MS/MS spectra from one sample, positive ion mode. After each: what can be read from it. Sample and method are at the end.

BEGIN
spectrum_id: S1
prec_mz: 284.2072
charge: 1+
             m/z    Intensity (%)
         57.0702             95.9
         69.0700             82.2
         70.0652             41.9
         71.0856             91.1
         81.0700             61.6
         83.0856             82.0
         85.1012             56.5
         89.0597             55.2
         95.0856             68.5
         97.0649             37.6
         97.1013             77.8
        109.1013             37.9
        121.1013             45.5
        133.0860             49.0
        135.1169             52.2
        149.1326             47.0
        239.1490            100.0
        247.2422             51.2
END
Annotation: Best ion formula, uncertain: C12H30NO6+. (p = 0.88). tR 0.9 min.
Fragment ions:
  239.1490 = C10H23O6+ (C2H7N lost)
  149.1326 = C11H17+
  135.1169 = C10H15+
  133.0860 = C6H13O3+
  121.1013 = C9H13+
  109.1013 = C8H13+
  97.1013 = C7H13+
  97.0649 = C6H9O+
  95.0856 = C7H11+
  89.0597 = C4H9O2+
  85.1012 = C6H13+
  83.0856 = C6H11+
  81.0700 = C6H9+
  71.0856 = C5H11+
  69.0700 = C5H9+
  57.0702 = C4H9+

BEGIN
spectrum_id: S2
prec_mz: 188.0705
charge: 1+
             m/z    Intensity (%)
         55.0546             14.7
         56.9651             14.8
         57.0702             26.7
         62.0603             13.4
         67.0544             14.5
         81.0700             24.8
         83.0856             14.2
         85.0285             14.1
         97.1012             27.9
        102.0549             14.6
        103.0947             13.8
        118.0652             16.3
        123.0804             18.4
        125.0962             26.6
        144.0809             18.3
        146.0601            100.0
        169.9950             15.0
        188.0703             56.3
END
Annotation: Ion formula C11H10NO2+; adduct and structure open. This scan alone may not settle the call. tR 0.9 min.

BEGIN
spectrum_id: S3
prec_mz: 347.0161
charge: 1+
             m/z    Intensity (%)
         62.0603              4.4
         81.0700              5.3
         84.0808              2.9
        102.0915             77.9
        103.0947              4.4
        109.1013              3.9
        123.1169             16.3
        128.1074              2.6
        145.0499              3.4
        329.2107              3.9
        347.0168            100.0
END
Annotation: Low-mass fragments fit 123.1169 C9H15+, 109.1013 C8H13+, 102.0915 C5H12NO+, 81.0700 C6H9+, 62.0603 C2H8NO+. No confident formula. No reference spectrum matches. tR 0.9 min.

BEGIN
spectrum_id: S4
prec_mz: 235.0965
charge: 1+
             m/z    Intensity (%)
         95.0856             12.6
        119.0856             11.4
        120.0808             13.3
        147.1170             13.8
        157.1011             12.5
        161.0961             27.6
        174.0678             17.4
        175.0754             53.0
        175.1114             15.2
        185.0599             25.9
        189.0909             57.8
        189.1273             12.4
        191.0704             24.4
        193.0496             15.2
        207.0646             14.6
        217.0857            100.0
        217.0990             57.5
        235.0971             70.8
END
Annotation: Precursor loses H2O to 217.0857, CH2O2 to 189.0909, C2H4O2 to 175.0754, C2H2O3 to 161.0961. Low-mass fragments fit 157.1011 C12H13+, 147.1170 C11H15+, 119.0856 C9H11+, 95.0856 C7H11+. No confident formula. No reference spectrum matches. tR 1.0 min.

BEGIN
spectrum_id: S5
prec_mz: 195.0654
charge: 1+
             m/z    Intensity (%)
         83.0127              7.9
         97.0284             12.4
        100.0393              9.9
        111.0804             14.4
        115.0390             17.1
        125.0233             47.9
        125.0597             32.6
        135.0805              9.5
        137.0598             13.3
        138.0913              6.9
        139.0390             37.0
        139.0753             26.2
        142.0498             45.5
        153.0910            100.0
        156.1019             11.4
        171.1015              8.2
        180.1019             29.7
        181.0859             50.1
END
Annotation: C10H11O4+; most likely C10H10O4 as [M+H]+. No structure assigned. Much of the strong signal is not assigned to this ion. tR 1.0 min.

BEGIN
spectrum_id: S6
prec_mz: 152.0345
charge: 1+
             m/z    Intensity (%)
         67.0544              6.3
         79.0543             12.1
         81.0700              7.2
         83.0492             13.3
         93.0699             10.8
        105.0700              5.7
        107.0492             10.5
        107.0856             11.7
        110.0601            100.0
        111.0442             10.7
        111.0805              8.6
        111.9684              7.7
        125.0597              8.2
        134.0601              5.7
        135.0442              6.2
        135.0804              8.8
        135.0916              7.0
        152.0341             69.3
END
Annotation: No confident formula. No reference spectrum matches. tR 1.0 min.

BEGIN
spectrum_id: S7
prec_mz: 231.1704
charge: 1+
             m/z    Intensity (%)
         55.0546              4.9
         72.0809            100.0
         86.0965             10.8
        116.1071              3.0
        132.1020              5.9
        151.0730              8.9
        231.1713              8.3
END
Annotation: C11H23N2O3+; most likely C11H22N2O3 as [M+H]+. No structure assigned. (p = 0.97). tR 1.0 min.
Fragment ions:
  231.1713 = C11H23N2O3+ (precursor)
  132.1020 = C6H14NO2+ (C5H9NO lost)
  86.0965 = C5H12N+
  72.0809 = C4H10N+
  55.0546 = C4H7+
Structure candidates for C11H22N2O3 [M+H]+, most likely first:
  Valylleucine, CC(C)CC(NC(=O)C(N)C(C)C)C(=O)O, p=14%
  ValylIsoleucine, CCC(C)C(NC(=O)C(N)C(C)C)C(=O)O, p=6%
  other, p=80%

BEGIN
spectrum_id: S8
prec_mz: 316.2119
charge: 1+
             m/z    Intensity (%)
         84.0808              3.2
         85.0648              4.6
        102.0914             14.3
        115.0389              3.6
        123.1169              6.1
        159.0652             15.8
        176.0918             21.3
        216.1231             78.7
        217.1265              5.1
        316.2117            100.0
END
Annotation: [M+H]+ of C16H29NO5; best candidate, uncertain: COC(=O)CCC(=O)OCCN1C(C)(C)CC(O)CC1(C)C. (p = 0.66). tR 1.0 min.
Fragment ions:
  316.2117 = C16H30NO5+ (precursor)
  216.1231 = C10H18NO4+
  176.0918 = C7H14NO4+
  159.0652 = C7H11O4+
  123.1169 = C9H15+
  115.0389 = C5H7O3+
  102.0914 = C5H12NO+
  85.0648 = C5H9O+
  84.0808 = C5H10N+
Structure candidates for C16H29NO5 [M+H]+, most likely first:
  COC(=O)CCC(=O)OCCN1C(C)(C)CC(O)CC1(C)C, p=66%
  C=C(CC(=O)OC)OOCCN1C(C)(C)CC(O)CC1(C)C, p=6%
  COC(=O)CCC(=O)OCCN1C(C)(C)CCC(O)C1(C)C, p=3%
  other, p=25%

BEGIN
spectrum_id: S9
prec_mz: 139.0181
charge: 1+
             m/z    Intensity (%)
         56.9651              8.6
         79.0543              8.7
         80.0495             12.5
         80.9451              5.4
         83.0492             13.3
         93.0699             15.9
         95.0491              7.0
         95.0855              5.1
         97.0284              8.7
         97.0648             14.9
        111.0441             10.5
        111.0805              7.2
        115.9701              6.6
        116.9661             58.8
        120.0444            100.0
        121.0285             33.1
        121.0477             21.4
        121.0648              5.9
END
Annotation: No confident formula. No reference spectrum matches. tR 1.0 min.

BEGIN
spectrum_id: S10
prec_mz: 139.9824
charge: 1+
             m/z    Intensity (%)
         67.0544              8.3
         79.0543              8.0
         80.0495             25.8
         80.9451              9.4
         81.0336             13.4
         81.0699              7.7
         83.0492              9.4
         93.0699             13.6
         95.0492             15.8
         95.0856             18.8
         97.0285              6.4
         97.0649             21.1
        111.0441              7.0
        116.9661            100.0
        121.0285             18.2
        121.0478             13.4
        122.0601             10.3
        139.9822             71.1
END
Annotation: No confident formula. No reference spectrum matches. tR 1.0 min.

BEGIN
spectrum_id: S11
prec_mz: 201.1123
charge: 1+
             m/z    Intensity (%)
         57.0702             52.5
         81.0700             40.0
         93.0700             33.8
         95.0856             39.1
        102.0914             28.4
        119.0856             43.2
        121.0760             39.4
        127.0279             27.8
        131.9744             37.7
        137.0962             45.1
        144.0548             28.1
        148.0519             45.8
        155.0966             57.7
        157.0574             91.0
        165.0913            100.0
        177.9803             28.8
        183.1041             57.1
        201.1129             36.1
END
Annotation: C10H17O4+; most likely C10H16O4 as [M+H]+. No structure assigned. tR 1.1 min.

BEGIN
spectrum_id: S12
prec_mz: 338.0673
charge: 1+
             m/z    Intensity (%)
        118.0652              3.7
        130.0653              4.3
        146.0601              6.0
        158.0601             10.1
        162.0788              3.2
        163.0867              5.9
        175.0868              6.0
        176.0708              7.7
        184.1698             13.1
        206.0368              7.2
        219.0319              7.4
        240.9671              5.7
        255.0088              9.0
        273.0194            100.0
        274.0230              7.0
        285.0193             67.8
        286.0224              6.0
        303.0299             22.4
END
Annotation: C12H18Cl2N3O4+; most likely C12H14Cl2N2O4 as [M+NH4]+. No structure assigned. (p = 0.86). tR 1.1 min.
Fragment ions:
  303.0299 = C12H13Cl2N2O3+ (H2O + NH3 lost)
  285.0193 = C12H11Cl2N2O2+ (2 H2O + NH3 lost)
  273.0194 = C11H11Cl2N2O2+ (CH7NO2 lost)
  255.0088 = C11H9Cl2N2O+ (CH9NO3 lost)
  219.0319 = C11H8ClN2O+
  206.0368 = C11H9ClNO+
  176.0708 = C10H10NO2+
  175.0868 = C10H11N2O+
  163.0867 = C9H11N2O+
  158.0601 = C10H8NO+
  146.0601 = C9H8NO+
  130.0653 = C9H8N+
Structure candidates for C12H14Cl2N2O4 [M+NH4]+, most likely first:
  NC(=O)c1ccc(C(O)C(CO)NC(=O)C(Cl)Cl)cc1, p=18%
  O=CNc1ccc(C(O)C(CO)NC(=O)C(Cl)Cl)cc1 (in silico), p=12%
  other, p=70%

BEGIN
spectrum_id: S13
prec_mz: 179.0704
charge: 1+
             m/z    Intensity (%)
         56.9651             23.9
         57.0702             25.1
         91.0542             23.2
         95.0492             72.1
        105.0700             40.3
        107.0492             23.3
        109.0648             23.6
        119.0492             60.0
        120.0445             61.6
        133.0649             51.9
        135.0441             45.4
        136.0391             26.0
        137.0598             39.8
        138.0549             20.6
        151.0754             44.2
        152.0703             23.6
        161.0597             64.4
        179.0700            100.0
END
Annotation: C10H11O3+; most likely C10H10O3 as [M+H]+. No structure assigned. (p = 0.87). tR 1.1 min.
Fragment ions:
  179.0700 = C10H11O3+ (precursor)
  161.0597 = C10H9O2+ (H2O lost)
  151.0754 = C9H11O2+ (CO lost)
  137.0598 = C8H9O2+ (C2H2O lost)
  135.0441 = C8H7O2+ (C2H4O lost)
  133.0649 = C9H9O+ (CH2O2 lost)
  119.0492 = C8H7O+ (C2H4O2 lost)
  109.0648 = C7H9O+ (C3H2O2 lost)
  107.0492 = C7H7O+ (C3H4O2 lost)
  105.0700 = C8H9+ (C2H2O3 lost)
  95.0492 = C6H7O+ (C4H4O2 lost)
  91.0542 = C7H7+ (C3H4O3 lost)

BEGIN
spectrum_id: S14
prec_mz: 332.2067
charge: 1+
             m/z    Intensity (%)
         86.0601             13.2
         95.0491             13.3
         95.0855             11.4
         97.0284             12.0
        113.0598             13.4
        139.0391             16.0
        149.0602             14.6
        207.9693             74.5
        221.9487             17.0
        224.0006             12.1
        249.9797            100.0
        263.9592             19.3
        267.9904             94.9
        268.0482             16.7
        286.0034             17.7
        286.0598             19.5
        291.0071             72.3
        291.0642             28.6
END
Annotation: Best ion formula, uncertain: C16H30NO6+. This scan alone may not settle the call. Much of the strong signal is not assigned to this ion. tR 1.1 min.

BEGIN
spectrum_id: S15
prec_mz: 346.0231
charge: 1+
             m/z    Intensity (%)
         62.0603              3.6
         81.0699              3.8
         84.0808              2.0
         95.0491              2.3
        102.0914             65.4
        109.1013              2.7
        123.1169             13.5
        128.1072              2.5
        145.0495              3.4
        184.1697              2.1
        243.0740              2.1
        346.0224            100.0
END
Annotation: Low-mass fragments fit 123.1169 C9H15+, 102.0914 C5H12NO+, 81.0699 C6H9+, 62.0603 C2H8NO+. No confident formula. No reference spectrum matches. tR 1.1 min.

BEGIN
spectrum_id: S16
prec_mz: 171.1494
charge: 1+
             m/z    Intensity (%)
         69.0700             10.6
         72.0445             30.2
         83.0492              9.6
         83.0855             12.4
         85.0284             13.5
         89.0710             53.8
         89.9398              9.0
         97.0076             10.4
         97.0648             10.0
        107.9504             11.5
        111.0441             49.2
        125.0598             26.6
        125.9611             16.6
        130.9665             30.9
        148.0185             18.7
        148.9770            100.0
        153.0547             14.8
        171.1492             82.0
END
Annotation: Ion formula C9H19N2O+; adduct and structure open. This scan alone may not settle the call. Much of the strong signal is not assigned to this ion. tR 1.2 min.

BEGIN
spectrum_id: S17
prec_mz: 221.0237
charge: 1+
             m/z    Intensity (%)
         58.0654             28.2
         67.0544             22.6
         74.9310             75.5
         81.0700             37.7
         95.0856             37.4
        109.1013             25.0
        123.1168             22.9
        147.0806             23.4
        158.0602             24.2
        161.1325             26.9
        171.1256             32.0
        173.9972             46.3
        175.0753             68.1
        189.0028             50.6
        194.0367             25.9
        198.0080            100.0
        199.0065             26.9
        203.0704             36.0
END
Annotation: Probably not a sample metabolite as such: calcium adduct ion, CaC5H12N3O2Cl+. (p = 0.56). tR 1.2 min.

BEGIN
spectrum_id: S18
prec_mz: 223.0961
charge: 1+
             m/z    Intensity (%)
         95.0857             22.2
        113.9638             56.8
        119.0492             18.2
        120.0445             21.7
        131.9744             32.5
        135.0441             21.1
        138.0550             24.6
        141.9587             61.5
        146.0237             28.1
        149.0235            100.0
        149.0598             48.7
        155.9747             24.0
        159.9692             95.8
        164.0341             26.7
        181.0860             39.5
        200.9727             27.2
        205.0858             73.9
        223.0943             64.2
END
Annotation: Precursor loses H2O to 205.0858, C2H2O to 181.0860. Low-mass fragments fit 95.0857 C7H11+. No confident formula. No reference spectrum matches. tR 1.2 min.

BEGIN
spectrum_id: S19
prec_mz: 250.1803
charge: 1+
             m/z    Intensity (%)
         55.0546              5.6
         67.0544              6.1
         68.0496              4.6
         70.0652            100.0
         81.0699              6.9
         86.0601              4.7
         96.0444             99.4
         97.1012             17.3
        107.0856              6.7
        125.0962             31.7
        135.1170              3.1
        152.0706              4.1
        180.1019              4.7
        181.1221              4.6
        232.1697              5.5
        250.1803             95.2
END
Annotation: [M+H]+ of C15H23NO2; best candidate, uncertain: 1-(2,3-dihydro-1H-pyrrol-1-yl)-2-methyldec-8-ene-1,3-dione, CC=CCCCCC(=O)C(C)C(=O)N1C=CCC1. Likely class: Organooxygen compounds. (p = 0.51). tR 1.2 min.
Fragment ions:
  250.1803 = C15H24NO2+ (precursor)
  232.1697 = C15H22NO+ (H2O lost)
  181.1221 = C11H17O2+ (C4H7N lost)
  180.1019 = C10H14NO2+ (C5H10 lost)
  152.0706 = C8H10NO2+ (C7H14 lost)
  125.0962 = C8H13O+
  107.0856 = C8H11+
  97.1012 = C7H13+
  96.0444 = C5H6NO+
  86.0601 = C4H8NO+
  81.0699 = C6H9+
  70.0652 = C4H8N+
  68.0496 = C4H6N+
  67.0544 = C5H7+
  55.0546 = C4H7+
Structure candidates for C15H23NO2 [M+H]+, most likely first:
  1-(2,3-dihydro-1H-pyrrol-1-yl)-2-methyldec-8-ene-1,3-dione, CC=CCCCCC(=O)C(C)C(=O)N1C=CCC1, p=51%
  other, p=49%

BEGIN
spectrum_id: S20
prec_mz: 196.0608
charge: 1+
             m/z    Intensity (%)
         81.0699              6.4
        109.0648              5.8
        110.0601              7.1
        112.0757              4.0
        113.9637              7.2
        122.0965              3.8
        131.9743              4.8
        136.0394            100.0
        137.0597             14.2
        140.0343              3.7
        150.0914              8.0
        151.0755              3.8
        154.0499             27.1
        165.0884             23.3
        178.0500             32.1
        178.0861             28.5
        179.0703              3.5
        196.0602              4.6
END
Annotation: [M+H]+ of C9H9NO4; a weak lead is N-Acetyl Mesalazine, CC(=O)Nc1ccc(O)c(C(=O)O)c1 or something close to it. (p = 0.64). tR 1.2 min.
Fragment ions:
  196.0602 = C9H10NO4+ (precursor)
  178.0500 = C9H8NO3+ (H2O lost)
  154.0499 = C7H8NO3+ (C2H2O lost)
  137.0597 = C8H9O2+ (CHNO2 lost)
  136.0394 = C7H6NO2+ (C2H4O2 lost)
  112.0757 = C6H10NO+ (C3O3 lost)
  110.0601 = C6H8NO+ (C3H2O3 lost)
  109.0648 = C7H9O+ (C2HNO3 lost)
  81.0699 = C6H9+
Structure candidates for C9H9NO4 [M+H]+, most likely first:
  4-acetamidosalicylic acid, CC(=O)Nc1ccc(C(=O)O)c(O)c1, p=9%
  N-Acetyl Mesalazine, CC(=O)Nc1ccc(O)c(C(=O)O)c1, p=7%
  3-Acetamido-4-hydroxybenzoic acid, CC(=O)Nc1cc(C(=O)O)ccc1O, p=3%
  other, p=81%

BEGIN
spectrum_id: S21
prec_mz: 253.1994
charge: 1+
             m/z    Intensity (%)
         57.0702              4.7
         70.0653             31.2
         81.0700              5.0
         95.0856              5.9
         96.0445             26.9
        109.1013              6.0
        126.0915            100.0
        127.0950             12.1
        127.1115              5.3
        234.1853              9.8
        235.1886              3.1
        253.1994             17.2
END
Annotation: Ion formula C15H26NO2+; adduct and structure open. What was isolated is the M+1 isotope of that ion. (p = 0.98). tR 1.2 min.

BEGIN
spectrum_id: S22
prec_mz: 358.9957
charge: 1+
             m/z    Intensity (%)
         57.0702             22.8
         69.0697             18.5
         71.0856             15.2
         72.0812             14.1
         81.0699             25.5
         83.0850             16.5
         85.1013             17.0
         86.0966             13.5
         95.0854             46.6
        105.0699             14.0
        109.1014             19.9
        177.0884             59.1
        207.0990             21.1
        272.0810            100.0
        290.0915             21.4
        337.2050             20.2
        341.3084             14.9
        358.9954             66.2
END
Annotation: Low-mass fragments fit 109.1014 C8H13+, 105.0699 C8H9+, 95.0854 C7H11+, 86.0966 C5H12N+, 85.1013 C6H13+, 83.0850 C6H11+, 81.0699 C6H9+, 72.0812 C4H10N+, 71.0856 C5H11+, 69.0697 C5H9+, 57.0702 C4H9+. No confident formula. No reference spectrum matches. tR 1.2 min.

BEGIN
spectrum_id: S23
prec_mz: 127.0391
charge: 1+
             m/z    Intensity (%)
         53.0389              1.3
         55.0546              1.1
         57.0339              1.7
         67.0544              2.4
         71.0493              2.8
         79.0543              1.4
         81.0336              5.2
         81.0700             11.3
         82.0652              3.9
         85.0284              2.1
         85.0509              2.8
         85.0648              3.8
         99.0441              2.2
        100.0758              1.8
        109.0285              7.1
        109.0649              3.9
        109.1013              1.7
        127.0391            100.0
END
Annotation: Ion formula C6H7O3+; adduct and structure open. tR 1.2 min.

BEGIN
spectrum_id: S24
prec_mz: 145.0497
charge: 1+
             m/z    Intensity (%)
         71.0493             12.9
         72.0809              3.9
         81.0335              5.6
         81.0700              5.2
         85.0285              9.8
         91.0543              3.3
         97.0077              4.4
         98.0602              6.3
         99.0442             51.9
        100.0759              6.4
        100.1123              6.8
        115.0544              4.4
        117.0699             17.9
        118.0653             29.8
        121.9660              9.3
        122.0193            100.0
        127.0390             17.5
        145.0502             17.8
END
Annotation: Ion formula C6H9O4+; adduct and structure open. Much of the strong signal is not assigned to this ion. tR 1.3 min.

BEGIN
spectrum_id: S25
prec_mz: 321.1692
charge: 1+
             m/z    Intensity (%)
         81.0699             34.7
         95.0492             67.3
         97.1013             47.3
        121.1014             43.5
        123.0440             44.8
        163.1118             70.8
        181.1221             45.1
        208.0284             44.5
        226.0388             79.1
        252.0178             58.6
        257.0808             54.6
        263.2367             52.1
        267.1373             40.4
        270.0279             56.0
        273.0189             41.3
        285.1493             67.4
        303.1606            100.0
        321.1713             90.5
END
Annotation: C18H25O5+; most likely C18H24O5 as [M+H]+. No structure assigned. (p = 0.75). tR 1.3 min.
Fragment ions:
  321.1713 = C18H25O5+ (precursor)
  285.1493 = C18H21O3+ (2 H2O lost)
  267.1373 = C18H19O2+ (3 H2O lost)
  181.1221 = C11H17O2+
  163.1118 = C11H15O+
  123.0440 = C7H7O2+
  121.1014 = C9H13+
  97.1013 = C7H13+
  95.0492 = C6H7O+
  81.0699 = C6H9+

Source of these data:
Species: Alternaria
MS platform: Q Exactive
Study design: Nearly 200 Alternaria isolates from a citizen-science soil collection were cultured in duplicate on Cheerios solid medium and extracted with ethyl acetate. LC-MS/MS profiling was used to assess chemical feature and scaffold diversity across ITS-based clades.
Material: fungal culture extract
Time: 3 weeks
Method: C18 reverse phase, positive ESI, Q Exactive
Extract: ethyl acetate
Study: Chemical and Genetic Fungal Diversity
